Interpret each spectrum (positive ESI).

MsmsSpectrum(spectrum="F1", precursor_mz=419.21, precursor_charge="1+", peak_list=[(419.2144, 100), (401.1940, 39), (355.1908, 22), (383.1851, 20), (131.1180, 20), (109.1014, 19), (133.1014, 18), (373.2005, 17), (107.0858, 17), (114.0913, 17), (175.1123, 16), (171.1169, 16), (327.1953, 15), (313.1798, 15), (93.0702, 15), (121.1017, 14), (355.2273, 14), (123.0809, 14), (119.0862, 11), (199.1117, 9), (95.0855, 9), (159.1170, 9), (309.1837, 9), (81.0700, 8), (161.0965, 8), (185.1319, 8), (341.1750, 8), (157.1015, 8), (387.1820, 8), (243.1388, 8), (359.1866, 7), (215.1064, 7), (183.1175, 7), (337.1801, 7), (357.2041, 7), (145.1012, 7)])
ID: Fragments with one fitting formula: 171.1169 C13H15+, 159.1170 C12H15+, 133.1014 C10H13+, 131.1180 C6H15N2O+, 123.0809 C8H11O+, 121.1017 C9H13+, 114.0913 C6H12NO+, 109.1014 C8H13+, 107.0858 C8H11+, 95.0855 C7H11+, 93.0702 C7H9+, 81.0700 C6H9+. RT 7.7 min.

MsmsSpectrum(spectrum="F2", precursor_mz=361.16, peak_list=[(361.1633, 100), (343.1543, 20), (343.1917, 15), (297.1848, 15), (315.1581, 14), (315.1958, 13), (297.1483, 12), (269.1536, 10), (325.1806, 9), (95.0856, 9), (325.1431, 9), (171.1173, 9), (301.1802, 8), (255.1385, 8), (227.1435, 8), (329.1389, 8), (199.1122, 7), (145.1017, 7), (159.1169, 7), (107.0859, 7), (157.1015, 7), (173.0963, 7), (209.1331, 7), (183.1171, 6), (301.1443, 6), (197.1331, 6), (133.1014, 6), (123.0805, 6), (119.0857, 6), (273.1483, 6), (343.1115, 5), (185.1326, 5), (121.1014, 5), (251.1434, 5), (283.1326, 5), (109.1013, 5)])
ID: Probably not a sample metabolite as such: calcium adduct ion, CaC15H31NO4S+. (p = 0.56). RT 7.7 min.

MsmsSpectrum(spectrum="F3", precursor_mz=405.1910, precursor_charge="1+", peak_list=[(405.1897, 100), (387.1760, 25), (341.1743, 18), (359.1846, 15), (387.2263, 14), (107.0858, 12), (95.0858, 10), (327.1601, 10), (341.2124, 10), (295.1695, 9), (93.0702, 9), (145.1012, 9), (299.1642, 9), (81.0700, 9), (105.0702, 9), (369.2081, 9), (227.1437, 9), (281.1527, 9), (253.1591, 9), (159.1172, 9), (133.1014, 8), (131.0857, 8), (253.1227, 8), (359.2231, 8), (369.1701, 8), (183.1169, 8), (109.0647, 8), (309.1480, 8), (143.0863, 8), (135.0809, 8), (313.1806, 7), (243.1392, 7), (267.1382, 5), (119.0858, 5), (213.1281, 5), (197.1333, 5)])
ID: Fragments with one fitting formula: 159.1172 C12H15+, 135.0809 C9H11O+, 133.1014 C10H13+, 131.0857 C10H11+, 119.0858 C9H11+, 109.0647 C7H9O+, 107.0858 C8H11+, 105.0702 C8H9+, 95.0858 C7H11+, 93.0702 C7H9+, 81.0700 C6H9+. RT 7.7 min.

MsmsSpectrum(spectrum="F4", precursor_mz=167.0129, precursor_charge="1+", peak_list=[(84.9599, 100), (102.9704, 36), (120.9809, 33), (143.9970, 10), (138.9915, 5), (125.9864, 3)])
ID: Likely inorganic or metal-containing ion. (p = 0.80). RT 7.7 min.

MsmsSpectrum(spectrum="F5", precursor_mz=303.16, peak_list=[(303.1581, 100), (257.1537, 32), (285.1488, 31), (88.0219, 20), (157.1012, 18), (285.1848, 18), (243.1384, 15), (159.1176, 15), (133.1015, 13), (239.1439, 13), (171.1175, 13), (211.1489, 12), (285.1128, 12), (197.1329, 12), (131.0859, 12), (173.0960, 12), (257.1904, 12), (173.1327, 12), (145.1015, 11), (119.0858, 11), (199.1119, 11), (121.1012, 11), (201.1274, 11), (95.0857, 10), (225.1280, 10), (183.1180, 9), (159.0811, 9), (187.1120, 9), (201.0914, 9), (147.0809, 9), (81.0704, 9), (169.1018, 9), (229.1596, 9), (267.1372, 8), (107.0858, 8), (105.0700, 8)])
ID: Fragments with one fitting formula: 173.1327 C13H17+, 171.1175 C13H15+, 169.1018 C13H13+, 133.1015 C10H13+, 131.0859 C10H11+, 121.1012 C9H13+, 119.0858 C9H11+, 107.0858 C8H11+, 105.0700 C8H9+, 95.0857 C7H11+, 81.0704 C6H9+. RT 7.8 min.

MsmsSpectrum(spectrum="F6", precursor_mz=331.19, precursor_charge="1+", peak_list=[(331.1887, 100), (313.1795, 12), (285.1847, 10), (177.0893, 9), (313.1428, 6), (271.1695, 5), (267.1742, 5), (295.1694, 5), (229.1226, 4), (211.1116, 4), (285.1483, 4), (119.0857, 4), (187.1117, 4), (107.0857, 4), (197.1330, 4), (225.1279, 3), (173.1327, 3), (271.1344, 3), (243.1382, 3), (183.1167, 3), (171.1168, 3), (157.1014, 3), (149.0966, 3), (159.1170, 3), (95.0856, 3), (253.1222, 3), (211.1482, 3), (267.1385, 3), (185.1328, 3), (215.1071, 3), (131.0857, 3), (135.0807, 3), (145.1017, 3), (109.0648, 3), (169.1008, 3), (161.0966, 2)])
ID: Fragments with one fitting formula: 173.1327 C13H17+, 171.1168 C13H15+, 169.1008 C13H13+, 159.1170 C12H15+, 149.0966 C10H13O+, 135.0807 C9H11O+, 131.0857 C10H11+, 119.0857 C9H11+, 109.0648 C7H9O+, 107.0857 C8H11+, 95.0856 C7H11+. RT 7.8 min.

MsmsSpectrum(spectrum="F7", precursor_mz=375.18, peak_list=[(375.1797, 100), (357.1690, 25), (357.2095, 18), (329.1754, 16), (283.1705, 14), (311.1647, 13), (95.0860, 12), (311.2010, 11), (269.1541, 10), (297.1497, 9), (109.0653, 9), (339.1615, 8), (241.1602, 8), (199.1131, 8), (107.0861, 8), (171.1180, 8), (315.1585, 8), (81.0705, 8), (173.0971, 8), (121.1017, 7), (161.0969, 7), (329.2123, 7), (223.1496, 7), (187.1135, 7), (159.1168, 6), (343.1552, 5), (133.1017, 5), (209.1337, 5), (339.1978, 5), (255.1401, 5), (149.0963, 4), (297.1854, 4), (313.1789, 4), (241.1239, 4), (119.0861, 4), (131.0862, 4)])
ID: Fragments with one fitting formula: 159.1168 C12H15+, 149.0963 C10H13O+, 133.1017 C10H13+, 131.0862 C10H11+, 121.1017 C9H13+, 119.0861 C9H11+, 109.0653 C7H9O+, 107.0861 C8H11+, 95.0860 C7H11+. RT 7.8 min.

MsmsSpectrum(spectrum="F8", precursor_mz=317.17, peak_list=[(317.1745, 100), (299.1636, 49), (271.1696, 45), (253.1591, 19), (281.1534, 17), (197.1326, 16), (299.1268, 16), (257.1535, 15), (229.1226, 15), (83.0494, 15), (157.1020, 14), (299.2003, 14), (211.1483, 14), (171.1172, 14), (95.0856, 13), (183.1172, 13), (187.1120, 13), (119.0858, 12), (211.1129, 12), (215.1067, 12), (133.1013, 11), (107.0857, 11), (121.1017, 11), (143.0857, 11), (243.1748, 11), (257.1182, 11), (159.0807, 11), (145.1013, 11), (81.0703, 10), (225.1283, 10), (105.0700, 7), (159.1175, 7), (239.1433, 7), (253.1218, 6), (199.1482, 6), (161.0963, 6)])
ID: Probably not a sample metabolite as such: calcium adduct ion, CaC14H31NO2S+. (p = 0.60). RT 7.8 min.

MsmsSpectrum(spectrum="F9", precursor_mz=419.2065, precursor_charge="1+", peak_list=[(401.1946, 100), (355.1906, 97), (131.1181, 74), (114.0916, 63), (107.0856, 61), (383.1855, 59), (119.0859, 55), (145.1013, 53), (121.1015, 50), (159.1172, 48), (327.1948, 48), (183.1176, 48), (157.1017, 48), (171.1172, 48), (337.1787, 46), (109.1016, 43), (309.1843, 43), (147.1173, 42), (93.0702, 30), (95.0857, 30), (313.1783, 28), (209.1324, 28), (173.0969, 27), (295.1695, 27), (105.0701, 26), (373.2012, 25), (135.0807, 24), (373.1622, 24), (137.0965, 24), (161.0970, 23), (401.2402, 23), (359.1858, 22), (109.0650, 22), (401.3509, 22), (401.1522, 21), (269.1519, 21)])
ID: Fragments with one fitting formula: 171.1172 C13H15+, 159.1172 C12H15+, 147.1173 C11H15+, 137.0965 C9H13O+, 135.0807 C9H11O+, 131.1181 C6H15N2O+, 121.1015 C9H13+, 119.0859 C9H11+, 114.0916 C6H12NO+, 109.1016 C8H13+, 109.0650 C7H9O+, 107.0856 C8H11+, 105.0701 C8H9+, 95.0857 C7H11+, 93.0702 C7H9+. RT 7.8 min.

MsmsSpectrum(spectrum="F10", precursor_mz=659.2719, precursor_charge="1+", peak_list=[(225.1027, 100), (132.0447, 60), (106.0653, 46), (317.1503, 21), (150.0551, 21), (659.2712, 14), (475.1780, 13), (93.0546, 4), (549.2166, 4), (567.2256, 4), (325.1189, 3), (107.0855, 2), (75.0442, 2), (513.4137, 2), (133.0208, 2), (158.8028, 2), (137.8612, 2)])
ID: Fragments with one fitting formula: 106.0653 C7H8N+. RT 7.9 min.

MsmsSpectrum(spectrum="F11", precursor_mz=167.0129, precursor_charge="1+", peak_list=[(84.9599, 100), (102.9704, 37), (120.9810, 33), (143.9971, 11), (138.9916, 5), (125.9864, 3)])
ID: Likely inorganic or metal-containing ion. (p = 0.80). RT 7.9 min.

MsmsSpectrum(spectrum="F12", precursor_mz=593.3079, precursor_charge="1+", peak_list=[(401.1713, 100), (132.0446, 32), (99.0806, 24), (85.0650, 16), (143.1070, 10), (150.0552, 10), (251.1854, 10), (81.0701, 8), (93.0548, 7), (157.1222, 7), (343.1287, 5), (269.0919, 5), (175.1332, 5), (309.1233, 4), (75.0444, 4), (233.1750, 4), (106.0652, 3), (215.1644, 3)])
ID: Fragments with one fitting formula: 157.1222 C9H17O2+, 143.1070 C8H15O2+, 99.0806 C6H11O+, 93.0548 C3H9O3+, 85.0650 C5H9O+, 81.0701 C6H9+. RT 8.0 min.

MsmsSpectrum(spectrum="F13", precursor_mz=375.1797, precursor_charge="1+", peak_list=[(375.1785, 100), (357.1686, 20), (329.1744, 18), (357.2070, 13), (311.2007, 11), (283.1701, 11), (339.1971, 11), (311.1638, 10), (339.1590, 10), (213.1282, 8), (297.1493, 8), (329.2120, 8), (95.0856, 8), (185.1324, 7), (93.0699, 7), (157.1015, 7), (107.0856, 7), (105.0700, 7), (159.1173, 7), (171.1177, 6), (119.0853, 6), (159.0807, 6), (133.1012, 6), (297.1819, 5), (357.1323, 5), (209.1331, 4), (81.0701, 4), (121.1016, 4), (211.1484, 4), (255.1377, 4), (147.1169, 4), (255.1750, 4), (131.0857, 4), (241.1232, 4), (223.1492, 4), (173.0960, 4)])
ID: Fragments with one fitting formula: 159.1173 C12H15+, 147.1169 C11H15+, 133.1012 C10H13+, 131.0857 C10H11+, 121.1016 C9H13+, 119.0853 C9H11+, 107.0856 C8H11+, 105.0700 C8H9+, 95.0856 C7H11+, 93.0699 C7H9+, 81.0701 C6H9+. RT 8.0 min.

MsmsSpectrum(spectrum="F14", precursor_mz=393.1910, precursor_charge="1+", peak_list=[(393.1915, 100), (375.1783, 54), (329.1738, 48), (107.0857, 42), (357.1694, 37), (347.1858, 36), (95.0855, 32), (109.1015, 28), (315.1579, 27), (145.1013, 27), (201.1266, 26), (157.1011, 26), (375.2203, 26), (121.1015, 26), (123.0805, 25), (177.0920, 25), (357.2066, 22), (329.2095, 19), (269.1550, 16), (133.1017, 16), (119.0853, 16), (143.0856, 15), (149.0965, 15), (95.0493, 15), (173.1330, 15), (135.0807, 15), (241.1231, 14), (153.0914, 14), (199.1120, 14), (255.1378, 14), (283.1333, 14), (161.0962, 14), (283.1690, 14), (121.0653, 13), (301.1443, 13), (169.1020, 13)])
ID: Fragments with one fitting formula: 173.1330 C13H17+, 153.0914 C9H13O2+, 149.0965 C10H13O+, 143.0856 C11H11+, 135.0807 C9H11O+, 133.1017 C10H13+, 123.0805 C8H11O+, 121.1015 C9H13+, 121.0653 C8H9O+, 119.0853 C9H11+, 109.1015 C8H13+, 107.0857 C8H11+, 95.0855 C7H11+, 95.0493 C6H7O+. RT 8.0 min.

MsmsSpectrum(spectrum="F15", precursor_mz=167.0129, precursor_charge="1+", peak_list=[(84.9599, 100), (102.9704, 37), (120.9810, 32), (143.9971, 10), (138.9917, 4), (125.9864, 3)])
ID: Likely inorganic or metal-containing ion. (p = 0.80). RT 8.0 min.

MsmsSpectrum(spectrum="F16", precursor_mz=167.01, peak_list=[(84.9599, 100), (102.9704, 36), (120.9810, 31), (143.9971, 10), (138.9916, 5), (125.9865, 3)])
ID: Probably not a sample metabolite as such: calcium adduct ion, CaC3H8N2O2Na+. (p = 0.86). RT 8.1 min.

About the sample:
Source given for the study: environmental samples
Acquired on: Q Exactive
Latitude and longitude as deposited: 34.85 N, 121.44 W
Method: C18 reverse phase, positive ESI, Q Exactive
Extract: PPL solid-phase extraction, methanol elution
Material: seawater dissolved organic matter
Project: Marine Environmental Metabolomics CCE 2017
